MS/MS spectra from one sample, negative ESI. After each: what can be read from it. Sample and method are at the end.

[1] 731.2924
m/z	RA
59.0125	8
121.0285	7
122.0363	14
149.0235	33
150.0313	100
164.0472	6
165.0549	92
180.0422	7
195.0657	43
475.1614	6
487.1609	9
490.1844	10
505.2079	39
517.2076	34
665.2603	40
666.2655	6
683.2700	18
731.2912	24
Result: Low-mass fragments fit 150.0313 C6H4N3O2-, 122.0363 C5H4N3O-. Formula: undetermined. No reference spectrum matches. CE 27.5.

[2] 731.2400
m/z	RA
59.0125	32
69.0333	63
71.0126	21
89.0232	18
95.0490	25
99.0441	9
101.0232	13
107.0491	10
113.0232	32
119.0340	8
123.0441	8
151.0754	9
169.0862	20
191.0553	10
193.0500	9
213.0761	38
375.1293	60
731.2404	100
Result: Ion C32H43O19-, likely [M-H]- of C32H44O19; structure open. CE 27.5.

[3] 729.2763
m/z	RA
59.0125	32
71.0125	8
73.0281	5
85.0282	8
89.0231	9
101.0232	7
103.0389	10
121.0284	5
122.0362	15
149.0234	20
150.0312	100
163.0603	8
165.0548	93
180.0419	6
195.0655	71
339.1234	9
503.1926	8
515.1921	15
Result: Low-mass fragments fit 150.0312 C6H4N3O2-, 122.0362 C5H4N3O-. Formula: undetermined. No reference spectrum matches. CE 27.5.

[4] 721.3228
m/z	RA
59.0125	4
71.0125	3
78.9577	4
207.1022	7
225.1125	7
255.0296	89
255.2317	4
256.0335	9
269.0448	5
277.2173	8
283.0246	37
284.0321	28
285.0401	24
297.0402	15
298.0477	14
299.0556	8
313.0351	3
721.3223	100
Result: Best ion formula, uncertain: C40H49O12-. CE 27.5.
Peak formulas, by exact mass: 207.1022 C12H15O3-; 277.2173 C18H29O2-; 297.0402 C16H9O6-; 721.3223 C40H49O12- precursor

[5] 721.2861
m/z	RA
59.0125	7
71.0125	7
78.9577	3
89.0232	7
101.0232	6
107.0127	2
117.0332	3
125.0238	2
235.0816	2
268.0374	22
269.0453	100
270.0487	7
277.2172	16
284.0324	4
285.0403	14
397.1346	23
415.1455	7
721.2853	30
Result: Best ion formula, uncertain: C39H45O13-. CE 27.5.
Peak formulas, by exact mass: 268.0374 C15H8O5-•; 269.0453 C15H9O5-; 277.2172 C18H29O2-; 285.0403 C15H9O6-; 415.1455 C15H27O13-; 721.2853 C39H45O13- precursor

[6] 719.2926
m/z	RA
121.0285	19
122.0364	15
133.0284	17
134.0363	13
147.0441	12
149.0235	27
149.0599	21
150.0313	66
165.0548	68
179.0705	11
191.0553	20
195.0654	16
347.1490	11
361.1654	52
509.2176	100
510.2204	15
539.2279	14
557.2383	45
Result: Low-mass fragments fit 150.0313 C6H4N3O2-, 122.0364 C5H4N3O-. Formula: undetermined. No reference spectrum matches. CE 27.5.

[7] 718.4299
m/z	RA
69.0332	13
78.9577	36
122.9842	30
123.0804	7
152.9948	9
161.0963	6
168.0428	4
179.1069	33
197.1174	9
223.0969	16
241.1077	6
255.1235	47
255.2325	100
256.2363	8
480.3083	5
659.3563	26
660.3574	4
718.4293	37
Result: Likely the lipid PC 28:3;O3 (C36H66NO11P, [M-H]-). CE 27.5.
Peak formulas, by exact mass: 241.1077 C12H17O5-; 255.1235 C13H19O5-; 255.2325 C16H31O2-; 659.3563 C33H56O11P- loss of C3H9N; 718.4293 C36H65NO11P- precursor

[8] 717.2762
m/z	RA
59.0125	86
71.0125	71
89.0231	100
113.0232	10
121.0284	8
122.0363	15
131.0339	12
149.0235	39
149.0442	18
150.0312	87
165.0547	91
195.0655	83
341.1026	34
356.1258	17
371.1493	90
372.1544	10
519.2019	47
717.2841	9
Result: Low-mass fragments fit 150.0312 C6H4N3O2-, 122.0363 C5H4N3O-. Formula: undetermined. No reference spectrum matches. CE 27.5.

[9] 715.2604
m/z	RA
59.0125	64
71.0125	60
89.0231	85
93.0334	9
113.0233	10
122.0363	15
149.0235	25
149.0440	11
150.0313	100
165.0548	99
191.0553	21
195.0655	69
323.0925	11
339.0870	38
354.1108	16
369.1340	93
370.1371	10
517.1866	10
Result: Low-mass fragments fit 150.0313 C6H4N3O2-, 122.0363 C5H4N3O-. Formula: undetermined. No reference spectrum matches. CE 27.5.

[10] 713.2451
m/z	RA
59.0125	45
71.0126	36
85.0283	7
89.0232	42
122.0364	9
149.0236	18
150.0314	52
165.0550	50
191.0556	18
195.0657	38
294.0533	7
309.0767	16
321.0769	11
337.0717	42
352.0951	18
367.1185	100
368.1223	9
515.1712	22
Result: Low-mass fragments fit 150.0314 C6H4N3O2-, 122.0364 C5H4N3O-. Formula: undetermined. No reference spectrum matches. CE 27.5.

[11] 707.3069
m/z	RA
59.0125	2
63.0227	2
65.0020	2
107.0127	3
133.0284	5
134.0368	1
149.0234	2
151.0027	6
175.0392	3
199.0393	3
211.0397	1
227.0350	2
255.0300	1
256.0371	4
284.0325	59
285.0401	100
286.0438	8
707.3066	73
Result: Ion C39H47O12-, likely [M-H]- of C39H48O12; structure open. CE 27.5.

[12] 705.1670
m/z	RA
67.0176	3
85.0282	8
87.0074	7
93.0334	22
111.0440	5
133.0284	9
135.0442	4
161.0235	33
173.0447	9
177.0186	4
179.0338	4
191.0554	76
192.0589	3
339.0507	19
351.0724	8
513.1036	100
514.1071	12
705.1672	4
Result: Best ion formula, uncertain: C32H33O18-. This spectrum alone may not be enough to confirm it. CE 27.5.

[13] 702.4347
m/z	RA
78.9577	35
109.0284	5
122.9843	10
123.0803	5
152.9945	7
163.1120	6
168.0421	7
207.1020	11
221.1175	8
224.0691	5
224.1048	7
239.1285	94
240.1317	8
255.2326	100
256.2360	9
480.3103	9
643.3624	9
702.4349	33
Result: Likely the lipid PC 28:3;O2 (C36H66NO10P, [M-H]-). CE 27.5.
Peak formulas, by exact mass: 224.0691 C7H15NO5P-; 239.1285 C13H19O4-; 255.2326 C16H31O2-; 480.3103 C23H47NO7P-; 643.3624 C33H56O10P- loss of C3H9N; 702.4349 C36H65NO10P- precursor

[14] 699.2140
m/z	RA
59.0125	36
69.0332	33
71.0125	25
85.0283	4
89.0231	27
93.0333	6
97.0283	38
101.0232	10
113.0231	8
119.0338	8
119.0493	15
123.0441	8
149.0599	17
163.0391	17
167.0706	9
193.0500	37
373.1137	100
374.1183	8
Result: Best ion formula, uncertain: C38H37Cl2N4O5-. CE 27.5.
Peak formulas, by exact mass: 119.0493 C6H5N3-•; 149.0599 C4H10ClN4-; 163.0391 C4H8ClN4O-; 167.0706 C4H12ClN4O-; 193.0500 C5H10ClN4O2-; 373.1137 C22H23Cl2O-

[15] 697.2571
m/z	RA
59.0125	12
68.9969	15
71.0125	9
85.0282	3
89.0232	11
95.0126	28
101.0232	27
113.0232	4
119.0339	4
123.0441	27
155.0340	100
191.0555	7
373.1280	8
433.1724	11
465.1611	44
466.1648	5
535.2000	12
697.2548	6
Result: Ranked ion formulas (unconfirmed): C30H41N4O15-, score 0.12. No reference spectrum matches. CE 27.5.

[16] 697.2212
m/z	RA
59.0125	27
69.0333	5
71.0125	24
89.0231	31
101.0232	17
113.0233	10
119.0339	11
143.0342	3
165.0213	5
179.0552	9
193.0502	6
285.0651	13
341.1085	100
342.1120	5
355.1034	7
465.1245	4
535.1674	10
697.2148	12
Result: Best ion formula, uncertain: C36H35Cl2N8O3-. CE 27.5.
Peak formulas, by exact mass: 113.0233 C3H3N3O2-•; 193.0502 C5H10ClN4O2-; 355.1034 C22H21Cl2-; 465.1245 C26H18ClN6O-; 697.2148 C36H35Cl2N8O3- precursor

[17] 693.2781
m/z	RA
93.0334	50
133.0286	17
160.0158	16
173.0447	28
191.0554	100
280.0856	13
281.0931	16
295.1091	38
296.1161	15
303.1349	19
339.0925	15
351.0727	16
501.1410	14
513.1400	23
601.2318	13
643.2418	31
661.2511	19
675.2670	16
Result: Ranked ion formulas (unconfirmed): C35H41N4O11-, score 0.18. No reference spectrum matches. CE 27.5.

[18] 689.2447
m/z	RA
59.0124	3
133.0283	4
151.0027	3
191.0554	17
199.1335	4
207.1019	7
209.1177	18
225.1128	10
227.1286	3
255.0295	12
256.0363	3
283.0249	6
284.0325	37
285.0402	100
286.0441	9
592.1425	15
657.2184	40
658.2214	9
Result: Ion C34H41O15-, likely [M-H]- of C34H42O15; structure open. CE 27.5.
Peak formulas, by exact mass: 199.1335 C11H19O3-; 225.1128 C12H17O4-; 284.0325 C15H8O6-•; 285.0402 C15H9O6-; 657.2184 C33H37O14- loss of CH4O

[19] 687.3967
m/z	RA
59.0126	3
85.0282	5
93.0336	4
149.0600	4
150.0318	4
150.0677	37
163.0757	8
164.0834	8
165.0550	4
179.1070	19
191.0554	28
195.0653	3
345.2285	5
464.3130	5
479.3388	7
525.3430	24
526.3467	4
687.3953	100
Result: Ranked ion formulas (unconfirmed): C36H55N4O9-, score 0.12. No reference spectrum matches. CE 27.5.

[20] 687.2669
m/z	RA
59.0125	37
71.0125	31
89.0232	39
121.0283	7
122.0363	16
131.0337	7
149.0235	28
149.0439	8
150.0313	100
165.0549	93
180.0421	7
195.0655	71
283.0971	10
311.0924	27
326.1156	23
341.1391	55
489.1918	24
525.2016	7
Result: Low-mass fragments fit 150.0313 C6H4N3O2-, 122.0363 C5H4N3O-. Ranked ion formulas (unconfirmed): C36H39N4O10-, score 0.09. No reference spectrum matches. CE 27.5.

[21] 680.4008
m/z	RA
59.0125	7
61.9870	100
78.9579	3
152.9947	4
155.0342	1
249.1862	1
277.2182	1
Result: Best ion formula, uncertain: C36H58NO11-. CE 27.5.

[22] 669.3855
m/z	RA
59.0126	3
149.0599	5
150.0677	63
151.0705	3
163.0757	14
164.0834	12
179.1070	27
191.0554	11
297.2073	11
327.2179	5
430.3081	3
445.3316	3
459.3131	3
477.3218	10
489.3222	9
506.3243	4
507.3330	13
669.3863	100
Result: Neutral losses: C6H10O5 to 507.3330, C6H12O6 to 489.3222. Formula: undetermined. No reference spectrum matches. CE 27.5.

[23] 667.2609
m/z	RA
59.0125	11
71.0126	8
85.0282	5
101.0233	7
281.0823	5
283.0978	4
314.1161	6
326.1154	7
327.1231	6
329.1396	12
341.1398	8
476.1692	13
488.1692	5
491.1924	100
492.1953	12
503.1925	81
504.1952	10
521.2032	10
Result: Tentatively COc1cc(C2Oc3c(OC)cc(CCCO)cc3C2COC2OC(COC3OC(C)C(O)C(O)C3O)C(O)C(O)C2O)ccc1O or a related isomer (C32H44O15, [M-H]-). CE 27.5.
Peak formulas, by exact mass: 281.0823 C17H13O4-; 329.1396 C19H21O5-; 341.1398 C20H21O5-; 476.1692 C24H28O10-•; 491.1924 C25H31O10-; 503.1925 C26H31O10-; 521.2032 C26H33O11-

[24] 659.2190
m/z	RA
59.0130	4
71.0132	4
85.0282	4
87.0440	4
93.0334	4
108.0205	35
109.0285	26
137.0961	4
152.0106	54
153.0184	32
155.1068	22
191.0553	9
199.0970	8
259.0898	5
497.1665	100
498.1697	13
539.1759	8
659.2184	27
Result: Neutral losses: C6H10O5 to 497.1665. Low-mass fragments fit 108.0205 C4H2N3O-. Formula: undetermined. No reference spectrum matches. CE 27.5.

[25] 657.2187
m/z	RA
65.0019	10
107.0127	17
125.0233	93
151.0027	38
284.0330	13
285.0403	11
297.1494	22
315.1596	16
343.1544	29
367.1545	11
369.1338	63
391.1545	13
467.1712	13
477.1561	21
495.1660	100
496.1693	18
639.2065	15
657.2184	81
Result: Ion C33H37O14-, likely [M-H]- of C33H38O14; structure open. CE 27.5.

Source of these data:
Study organism: Lonicera japonica
Mass spectrometer: Q Exactive
Project: Reference metabolome of Lonicera japonica, several tissues, redundant spectra removed
